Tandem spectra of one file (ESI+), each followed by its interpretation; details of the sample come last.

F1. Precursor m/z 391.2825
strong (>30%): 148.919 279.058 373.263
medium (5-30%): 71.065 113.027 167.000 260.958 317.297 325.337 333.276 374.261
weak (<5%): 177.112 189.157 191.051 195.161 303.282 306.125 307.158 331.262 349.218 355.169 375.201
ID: Best ion formula, uncertain: C24H39O4+. This scan alone may not settle the call. Some main peaks are unassigned, so the spectrum may be mixed. Elutes at 27.8 min.

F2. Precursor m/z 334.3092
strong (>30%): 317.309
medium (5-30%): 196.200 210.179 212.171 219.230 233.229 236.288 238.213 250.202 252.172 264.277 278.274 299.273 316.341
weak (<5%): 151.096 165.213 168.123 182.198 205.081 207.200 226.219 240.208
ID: Best ion formula, uncertain: C22H40NO+. Estimated probability 0.77. Elutes at 27.8 min.
Peaks:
  317.309 C22H39N+•
  299.273 C22H35+ (H2O + NH3 lost)

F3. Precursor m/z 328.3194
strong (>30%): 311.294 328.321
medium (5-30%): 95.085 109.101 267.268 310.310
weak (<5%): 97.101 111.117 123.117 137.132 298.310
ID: Likely NAE 18:0, CCCCCCCCCCCCCCCCCC(=O)NCCO or a close isomer (C20H41NO2, [M+H]+). Estimated probability 0.70. Elutes at 27.9 min.
Structure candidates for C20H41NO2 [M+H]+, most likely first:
  0.70 NAE 18:0, CCCCCCCCCCCCCCCCCC(=O)NCCO
  0.30 something else
Peaks:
  328.321 precursor
  311.294 C20H39O2+ (NH3 lost)
  310.310 C20H40NO+ (H2O lost)
  267.268 C18H35O+ (C2H7NO lost)
  123.117 C9H15+
  111.117 C8H15+
  109.101 C8H13+
  97.101 C7H13+
  95.085 C7H11+

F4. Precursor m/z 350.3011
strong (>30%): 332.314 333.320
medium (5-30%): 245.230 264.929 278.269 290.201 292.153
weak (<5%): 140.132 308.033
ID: Best ion formula, uncertain: C20H41NNaO2+. Another ion of the same compound would help confirm this. Elutes at 27.9 min.

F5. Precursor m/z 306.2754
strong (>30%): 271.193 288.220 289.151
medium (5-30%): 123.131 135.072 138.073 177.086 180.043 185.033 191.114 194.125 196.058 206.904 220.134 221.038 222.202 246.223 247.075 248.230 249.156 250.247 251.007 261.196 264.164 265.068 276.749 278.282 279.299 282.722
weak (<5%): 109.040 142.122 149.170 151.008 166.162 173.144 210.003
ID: Best ion formula, uncertain: C18H37NNaO+. Another ion of the same compound would help confirm this. Some main peaks are unassigned, so the spectrum may be mixed. Elutes at 28.0 min.

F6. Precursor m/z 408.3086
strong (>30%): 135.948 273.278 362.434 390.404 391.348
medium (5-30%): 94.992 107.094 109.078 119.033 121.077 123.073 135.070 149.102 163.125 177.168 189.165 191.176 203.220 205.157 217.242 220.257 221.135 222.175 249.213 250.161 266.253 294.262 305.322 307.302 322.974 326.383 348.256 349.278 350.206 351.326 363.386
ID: Best ion formula, uncertain: C24H42NO4+. Some main peaks are unassigned, so the spectrum may be mixed. Elutes at 28.1 min.

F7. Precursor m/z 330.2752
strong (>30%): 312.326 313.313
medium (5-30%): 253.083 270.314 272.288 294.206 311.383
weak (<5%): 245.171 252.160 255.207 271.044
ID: Composition C20H37NNaO+; not identified further. Another ion of the same compound would help confirm this. Some main peaks are unassigned, so the spectrum may be mixed. Elutes at 28.1 min.

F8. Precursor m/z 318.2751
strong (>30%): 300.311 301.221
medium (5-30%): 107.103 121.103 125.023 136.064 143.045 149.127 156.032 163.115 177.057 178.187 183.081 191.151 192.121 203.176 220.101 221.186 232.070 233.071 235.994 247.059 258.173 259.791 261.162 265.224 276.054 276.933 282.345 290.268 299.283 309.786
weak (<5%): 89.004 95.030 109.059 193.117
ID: Best ion formula, uncertain: C19H37NNaO+. Another ion of the same compound would help confirm this. Some main peaks are unassigned, so the spectrum may be mixed. Elutes at 28.1 min.

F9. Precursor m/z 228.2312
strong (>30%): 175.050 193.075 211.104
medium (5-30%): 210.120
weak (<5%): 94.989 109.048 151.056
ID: Composition C14H30NO+; not identified further. This scan alone may not settle the call. Some main peaks are unassigned, so the spectrum may be mixed. Elutes at 28.2 min.

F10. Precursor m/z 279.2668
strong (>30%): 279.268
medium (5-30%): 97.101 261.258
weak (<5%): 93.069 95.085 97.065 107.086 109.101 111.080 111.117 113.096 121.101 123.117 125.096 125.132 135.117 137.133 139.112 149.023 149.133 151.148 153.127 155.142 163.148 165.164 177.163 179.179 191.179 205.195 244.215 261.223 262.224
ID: Tentatively the lipid FA 19:1 (C19H36O2, [M+H-H2O]+). Estimated probability 0.52. Elutes at 28.2 min.
Peaks:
  279.268 precursor
  261.258 C19H33+ (H2O lost)
  205.195 C15H25+ (C4H10O lost)
  191.179 C14H23+ (C5H12O lost)
  179.179 C13H23+ (C6H12O lost)
  177.163 C13H21+ (C6H14O lost)
  165.164 C12H21+ (C7H14O lost)
  163.148 C12H19+ (C7H16O lost)
  153.127 C10H17O+ (C9H18 lost)
  151.148 C11H19+ (C8H16O lost)
  149.133 C11H17+ (C8H18O lost)
  139.112 C9H15O+ (C10H20 lost)
  137.133 C10H17+ (C9H18O lost)
  135.117 C10H15+ (C9H20O lost)
  125.132 C9H17+ (C10H18O lost)
  125.096 C8H13O+ (C11H22 lost)
  123.117 C9H15+ (C10H20O lost)
  121.101 C9H13+ (C10H22O lost)
  111.117 C8H15+ (C11H20O lost)
  111.080 C7H11O+ (C12H24 lost)
  109.101 C8H13+ (C11H22O lost)
  97.101 C7H13+ (C12H22O lost)
  97.065 C6H9O+ (C13H26 lost)
  95.085 C7H11+ (C12H24O lost)

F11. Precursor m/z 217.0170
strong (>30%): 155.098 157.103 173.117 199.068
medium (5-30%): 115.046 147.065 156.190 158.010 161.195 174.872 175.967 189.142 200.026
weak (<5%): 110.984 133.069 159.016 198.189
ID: No confident match or formula. Elutes at 28.3 min.

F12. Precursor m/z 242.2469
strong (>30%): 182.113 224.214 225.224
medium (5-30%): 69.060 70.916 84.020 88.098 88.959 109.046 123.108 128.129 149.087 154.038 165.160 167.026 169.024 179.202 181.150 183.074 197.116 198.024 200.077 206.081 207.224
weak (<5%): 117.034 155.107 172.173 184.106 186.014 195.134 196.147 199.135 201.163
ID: Best ion formula, uncertain: C15H32NO+. Elutes at 28.3 min.

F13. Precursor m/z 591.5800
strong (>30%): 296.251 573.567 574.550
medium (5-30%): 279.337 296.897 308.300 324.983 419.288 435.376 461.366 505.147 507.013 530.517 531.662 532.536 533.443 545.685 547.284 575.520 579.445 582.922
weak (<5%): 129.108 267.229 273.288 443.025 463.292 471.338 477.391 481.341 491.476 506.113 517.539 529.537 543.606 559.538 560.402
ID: Best ion formula, uncertain: C38H75N2O2+. Elutes at 28.4 min.

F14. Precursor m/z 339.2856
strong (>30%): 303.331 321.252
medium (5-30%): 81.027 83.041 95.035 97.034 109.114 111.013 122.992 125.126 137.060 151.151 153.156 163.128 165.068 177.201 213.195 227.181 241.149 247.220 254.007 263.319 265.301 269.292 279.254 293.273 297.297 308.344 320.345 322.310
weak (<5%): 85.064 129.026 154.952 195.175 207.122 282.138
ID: Best ion formula, uncertain: C19H40NaO3+. Another ion of the same compound would help confirm this. Elutes at 28.5 min.

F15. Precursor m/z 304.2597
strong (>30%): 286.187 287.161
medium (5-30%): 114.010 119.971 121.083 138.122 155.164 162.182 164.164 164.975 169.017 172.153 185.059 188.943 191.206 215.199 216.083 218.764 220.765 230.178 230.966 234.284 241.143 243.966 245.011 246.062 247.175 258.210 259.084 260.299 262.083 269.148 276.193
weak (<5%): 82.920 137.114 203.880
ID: Composition C18H35NNaO+; not identified further. Another ion of the same compound would help confirm this. Some main peaks are unassigned, so the spectrum may be mixed. Elutes at 28.5 min.

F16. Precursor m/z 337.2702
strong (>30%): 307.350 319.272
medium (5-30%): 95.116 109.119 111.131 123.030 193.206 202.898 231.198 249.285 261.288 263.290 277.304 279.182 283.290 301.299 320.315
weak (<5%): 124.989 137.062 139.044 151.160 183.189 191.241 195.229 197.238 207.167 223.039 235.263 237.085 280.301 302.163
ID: Best ion formula, uncertain: C19H38NaO3+. Another ion of the same compound would help confirm this. Some main peaks are unassigned, so the spectrum may be mixed. Elutes at 28.5 min.

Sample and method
Organism: Homo sapiens
Instrument: LTQ Orbitrap Velos
Preparation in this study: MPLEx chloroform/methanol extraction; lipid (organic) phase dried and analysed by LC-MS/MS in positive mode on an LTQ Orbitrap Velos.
Sample metadata: time: 7 hours; treatment: icMERS-CoV infection; material: Calu-3 2B4 cells; method: lipidomics, positive mode
Study: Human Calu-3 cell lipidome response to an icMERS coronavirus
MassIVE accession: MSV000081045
